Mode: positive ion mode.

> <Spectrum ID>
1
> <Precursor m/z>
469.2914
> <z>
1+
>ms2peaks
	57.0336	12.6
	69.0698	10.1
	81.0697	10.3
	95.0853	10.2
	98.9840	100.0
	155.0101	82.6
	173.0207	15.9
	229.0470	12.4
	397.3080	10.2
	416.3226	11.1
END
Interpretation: Probably LPG O-16:1, C22H45O8P, as [M+H]+. Eluted at 460 s.
Annotated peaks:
  57.0336 = C3H5O+
  69.0698 = C5H9+
  81.0697 = C6H9+
  95.0853 = C7H11+
  98.9840 = H4O4P+
  155.0101 = C3H8O5P+
  173.0207 = C3H10O6P+
  229.0470 = C6H14O7P+
  397.3080 = C20H46O5P+ (C2O3 lost)

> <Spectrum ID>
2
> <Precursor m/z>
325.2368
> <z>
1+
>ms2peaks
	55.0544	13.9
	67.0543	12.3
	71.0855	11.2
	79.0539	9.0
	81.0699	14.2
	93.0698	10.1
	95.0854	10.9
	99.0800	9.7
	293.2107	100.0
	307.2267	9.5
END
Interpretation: A weak lead: FA 18:3;O2 methyl ester, C19H32O4, [M+H]+. Eluted at 456 s.
Annotated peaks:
  55.0544 = C4H7+
  67.0543 = C5H7+
  71.0855 = C5H11+
  79.0539 = C6H7+
  81.0699 = C6H9+
  93.0698 = C7H9+
  95.0854 = C7H11+
  99.0800 = C6H11O+
  293.2107 = C18H29O3+ (CH4O lost)
  307.2267 = C19H31O3+ (H2O lost)

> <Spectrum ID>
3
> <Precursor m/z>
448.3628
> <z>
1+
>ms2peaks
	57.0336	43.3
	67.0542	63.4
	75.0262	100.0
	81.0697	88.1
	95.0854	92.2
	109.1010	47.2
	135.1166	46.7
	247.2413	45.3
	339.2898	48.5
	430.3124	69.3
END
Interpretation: Composition C24H50NO6+; not identified further. A better scan would help confirm this. Eluted at 465 s.
Annotated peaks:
  57.0336 = C3H5O+
  67.0542 = C5H7+
  81.0697 = C6H9+
  95.0854 = C7H11+
  109.1010 = C8H13+
  135.1166 = C10H15+
  339.2898 = C21H39O3+ (C3H11NO3 lost)

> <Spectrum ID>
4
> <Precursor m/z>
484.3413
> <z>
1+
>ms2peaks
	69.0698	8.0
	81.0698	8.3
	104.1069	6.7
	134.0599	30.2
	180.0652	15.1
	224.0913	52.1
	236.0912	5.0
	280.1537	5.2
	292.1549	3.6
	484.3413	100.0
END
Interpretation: Ion formula probably C23H51NO7P+. A better scan would help confirm this. Eluted at 460 s.
Annotated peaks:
  69.0698 = C5H9+
  81.0698 = C6H9+
  104.1069 = C5H14NO+
  134.0599 = C8H8NO+
  180.0652 = C9H10NO3+
  484.3413 = C23H51NO7P+ (precursor)

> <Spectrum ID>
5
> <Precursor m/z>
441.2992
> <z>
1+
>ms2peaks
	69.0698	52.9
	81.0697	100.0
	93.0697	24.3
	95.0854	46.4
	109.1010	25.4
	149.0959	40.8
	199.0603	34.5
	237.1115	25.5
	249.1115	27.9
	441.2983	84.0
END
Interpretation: C28H41O4+; most likely C28H40O4 as [M+H]+. No structure assigned. Eluted at 451 s.
Candidates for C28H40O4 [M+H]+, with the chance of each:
  CC(C)=CCCC(C)=CCC1(CC=C(C)C)C(=O)C(CC=C(C)C)=C(O)C(C(=O)O)=C1C 0.05
  CC(=O)C1=C(O)C2(CC=C(C)C)CC(CC=C(C)C)C(C)(C)C(CC=C(C)C)(C1=O)C2=O 0.04
  CC(C)=CCC(=O)C1=C(O)C2(C)CC(CC=C(C)C)C(C)(C)C(CC=C(C)C)(C1=O)C2=O 0.04
  CC(=O)c1c(O)cc(OCC=C(C)CCC=C(C)C)c(CC=C(C)CCC=C(C)C)c1O 0.03
  none of these 0.84
Annotated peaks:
  69.0698 = C5H9+
  81.0697 = C6H9+
  93.0697 = C7H9+
  95.0854 = C7H11+
  109.1010 = C8H13+
  149.0959 = C10H13O+
  237.1115 = C13H17O4+
  249.1115 = C14H17O4+ (C14H24 lost)
  441.2983 = C28H41O4+ (precursor)

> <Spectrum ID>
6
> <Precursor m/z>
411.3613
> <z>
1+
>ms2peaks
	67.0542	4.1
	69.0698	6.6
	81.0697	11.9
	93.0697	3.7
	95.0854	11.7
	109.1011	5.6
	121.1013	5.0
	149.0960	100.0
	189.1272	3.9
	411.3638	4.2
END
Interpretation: C29H47O+; most likely C29H46O as [M+H]+. No structure assigned. Likely class: Prenol lipids. Eluted at 458 s.
Candidates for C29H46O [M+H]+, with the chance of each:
  CC(C)=CCCC(C)CCCC(C)=CCCC1(C)CCc2cc(C)c(C)c(C)c2O1 0.13
  CC(C)=CCCC(C)=CCCC(C)CCCC1(C)CCc2c(C)cc(C)c(C)c2O1 (in silico) 0.07
  none of these 0.80
Annotated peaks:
  67.0542 = C5H7+
  69.0698 = C5H9+
  81.0697 = C6H9+
  95.0854 = C7H11+
  109.1011 = C8H13+
  149.0960 = C10H13O+
  411.3638 = C29H47O+ (precursor)

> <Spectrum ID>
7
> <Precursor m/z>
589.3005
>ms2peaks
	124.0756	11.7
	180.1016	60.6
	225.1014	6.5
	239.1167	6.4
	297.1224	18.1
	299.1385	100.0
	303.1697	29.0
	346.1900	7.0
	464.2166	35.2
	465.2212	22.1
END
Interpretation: [M+H]+ of C33H40N4O6; a weak lead is C=CC1=C(C)C(Cc2[nH]c(Cc3[nH]c(C=C4NC(=O)C(C)=C4CC)c(C)c3CCC(=O)O)c(CCC(=O)O)c2C)NC1=O or something close to it. Likely class: Tetrapyrroles and derivatives. Eluted at 446 s.
Annotated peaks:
  124.0756 = C7H10NO+
  180.1016 = C10H14NO2+
  225.1014 = C14H13N2O+
  239.1167 = C15H15N2O+
  297.1224 = C17H17N2O3+
  299.1385 = C17H19N2O3+
  303.1697 = C17H23N2O3+
  346.1900 = C22H24N3O+
  464.2166 = C26H30N3O5+ (C7H11NO lost)

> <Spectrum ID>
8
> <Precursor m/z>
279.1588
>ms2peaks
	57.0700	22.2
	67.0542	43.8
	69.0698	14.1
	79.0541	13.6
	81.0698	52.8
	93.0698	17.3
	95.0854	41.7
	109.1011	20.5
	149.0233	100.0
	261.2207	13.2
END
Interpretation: [M+H]+ of C16H22O4; a weak lead is Dibutyl phthalate, CCCCOC(=O)c1ccccc1C(=O)OCCCC or something close to it. Likely class: Benzene and substituted derivatives. Eluted at 455 s.
Candidates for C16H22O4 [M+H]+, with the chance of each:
  Dibutyl phthalate, CCCCOC(=O)c1ccccc1C(=O)OCCCC 0.65
  Diisobutyl phthalate, CC(C)COC(=O)c1ccccc1C(=O)OCC(C)C 0.06
  none of these 0.29
Annotated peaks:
  57.0700 = C4H9+
  67.0542 = C5H7+
  69.0698 = C5H9+
  79.0541 = C6H7+
  81.0698 = C6H9+ (C10H14O4 lost)
  93.0698 = C7H9+ (C9H14O4 lost)
  95.0854 = C7H11+ (C9H12O4 lost)
  109.1011 = C8H13+ (C8H10O4 lost)
  149.0233 = C8H5O3+ (C8H18O lost)

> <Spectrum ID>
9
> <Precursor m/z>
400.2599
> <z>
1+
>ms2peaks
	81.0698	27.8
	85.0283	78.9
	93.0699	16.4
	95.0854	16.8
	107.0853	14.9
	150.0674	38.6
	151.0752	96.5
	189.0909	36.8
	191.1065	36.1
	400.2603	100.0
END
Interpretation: Formula candidates: C21H39NO4P+ 0.55; C23H34N3O3+ 0.44. The first would be C21H38NO4P as [M+H]+. Assuming C21H39NO4P+: main product ions: 107.0853 C8H11+, 95.0854 C7H11+, 93.0699 C7H9+, 81.0698 C6H9+. Eluted at 457 s.

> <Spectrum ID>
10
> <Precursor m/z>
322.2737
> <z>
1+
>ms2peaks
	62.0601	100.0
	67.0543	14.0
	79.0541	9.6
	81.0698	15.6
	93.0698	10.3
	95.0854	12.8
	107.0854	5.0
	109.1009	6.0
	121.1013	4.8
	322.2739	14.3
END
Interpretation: A weak lead: NAE 18:3, C20H35NO2, [M+H]+. Eluted at 454 s.
Annotated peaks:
  62.0601 = C2H8NO+
  67.0543 = C5H7+
  79.0541 = C6H7+
  81.0698 = C6H9+
  93.0698 = C7H9+
  95.0854 = C7H11+
  107.0854 = C8H11+
  109.1009 = C8H13+
  322.2739 = C20H36NO2+ (precursor)

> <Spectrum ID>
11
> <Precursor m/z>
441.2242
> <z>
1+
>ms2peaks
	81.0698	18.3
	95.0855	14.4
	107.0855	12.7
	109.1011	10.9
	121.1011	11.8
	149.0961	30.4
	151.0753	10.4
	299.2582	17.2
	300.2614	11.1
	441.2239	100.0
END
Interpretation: Ion formula probably C24H34NaO6+. Eluted at 449 s.
Annotated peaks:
  81.0698 = C6H9+
  95.0855 = C7H11+
  107.0855 = C8H11+
  109.1011 = C8H13+
  149.0961 = C10H13O+
  151.0753 = C9H11O2+
  441.2239 = C24H34NaO6+ (precursor)

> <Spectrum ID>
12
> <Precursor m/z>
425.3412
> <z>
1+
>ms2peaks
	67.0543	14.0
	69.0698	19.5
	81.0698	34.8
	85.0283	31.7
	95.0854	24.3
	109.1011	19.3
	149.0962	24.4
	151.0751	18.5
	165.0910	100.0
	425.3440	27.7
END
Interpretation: [M+H]+ of C29H44O2; a weak lead is alpha-Tocotrienol, CC(C)=CCCC(C)=CCCC(C)=CCCC1(C)CCc2c(C)c(O)c(C)c(C)c2O1 or something close to it. Likely class: Prenol lipids. Eluted at 445 s.
Candidates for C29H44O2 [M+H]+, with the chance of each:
  alpha-Tocotrienol, CC(C)=CCCC(C)=CCCC(C)=CCCC1(C)CCc2c(C)c(O)c(C)c(C)c2O1 0.42
  C=C(CCC=C(C)CCC=C(C)CCC=C(C)C)CCc1c(C)c(O)c(C)c(C)c1O 0.06
  C=CC(=C(C)CCC=C(C)CCCC(C)C)C1(C)CCc2c(C)c(O)c(C)c(C)c2O1 0.04
  none of these 0.48
Annotated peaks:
  67.0543 = C5H7+
  69.0698 = C5H9+
  81.0698 = C6H9+
  85.0283 = C4H5O2+
  95.0854 = C7H11+
  109.1011 = C8H13+
  149.0962 = C10H13O+
  151.0751 = C9H11O2+
  165.0910 = C10H13O2+
  425.3440 = C29H45O2+ (precursor)

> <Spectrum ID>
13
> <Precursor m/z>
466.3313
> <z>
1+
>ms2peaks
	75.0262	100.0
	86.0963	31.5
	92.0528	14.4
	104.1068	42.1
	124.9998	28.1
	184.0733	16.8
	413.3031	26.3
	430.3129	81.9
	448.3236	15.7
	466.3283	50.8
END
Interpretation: By mass alone: 104.1068 C5H14NO+, 86.0963 C5H12N+. Possible markers: 104.1068 (choline). Eluted at 441 s.

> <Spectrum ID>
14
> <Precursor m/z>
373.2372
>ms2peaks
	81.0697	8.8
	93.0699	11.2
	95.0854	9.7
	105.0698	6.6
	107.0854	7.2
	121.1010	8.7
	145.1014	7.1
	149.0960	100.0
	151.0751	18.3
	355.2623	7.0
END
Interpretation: [M+H]+ of C23H32O4; a weak lead is 9'-carboxy-gamma-tocotrienol, CC(=CCCC1(C)CCc2cc(O)c(C)c(C)c2O1)CCC=C(C)C(=O)O or something close to it. Eluted at 442 s.
Candidates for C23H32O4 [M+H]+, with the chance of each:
  9'-carboxy-gamma-tocotrienol, CC(=CCCC1(C)CCc2cc(O)c(C)c(C)c2O1)CCC=C(C)C(=O)O 0.43
  COc1cc(C)c2c(c1)CCC(C)(CCC=C(C)CC=CC(C)C(=O)O)O2 0.12
  COc1cc(C)c2c(c1)CCC(C)(CC(=O)C=C(C)CCC=C(C)CO)O2 0.05
  none of these 0.40
Annotated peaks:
  81.0697 = C6H9+
  93.0699 = C7H9+
  95.0854 = C7H11+
  105.0698 = C8H9+
  107.0854 = C8H11+
  145.1014 = C11H13+
  149.0960 = C10H13O+
  151.0751 = C9H11O2+

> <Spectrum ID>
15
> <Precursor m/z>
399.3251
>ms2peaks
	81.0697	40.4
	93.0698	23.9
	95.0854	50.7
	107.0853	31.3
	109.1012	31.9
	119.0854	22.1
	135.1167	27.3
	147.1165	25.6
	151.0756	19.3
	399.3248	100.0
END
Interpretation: C27H43O2+; most likely C27H46O4 as [M+H-2H2O]+. No structure assigned. Likely class: Steroids and steroid derivatives. Eluted at 459 s.
Candidates, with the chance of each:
  3beta,7beta-Dihydroxy-5beta-cholestan-26-oic acid, CC(CCCC(C)C1CCC2C3C(O)CC4CC(O)CCC4(C)C3CCC12C)C(=O)O as [M+H-2H2O]+ 0.21
  3-hydroxy-5-cholestenoic acid, CC(CCCC(C)C1CCC2C3CC=C4CC(O)CCC4(C)C3CCC12C)C(=O)O as [M+H-H2O]+ 0.20
  none of these 0.59
Annotated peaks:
  81.0697 = C6H9+
  93.0698 = C7H9+
  95.0854 = C7H11+
  107.0853 = C8H11+
  109.1012 = C8H13+
  119.0854 = C9H11+
  135.1167 = C10H15+
  147.1165 = C11H15+
  151.0756 = C9H11O2+
  399.3248 = C27H43O2+ (precursor)

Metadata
Sample origin: Mus musculus
Mass spectrometer: Q Exactive
Genotype: Baat knockout
Extract: 70% methanol
Material: feces
Study: BAAT knockout mouse metabolome
Tags: Mouse, bile acid, BAAT
Accession: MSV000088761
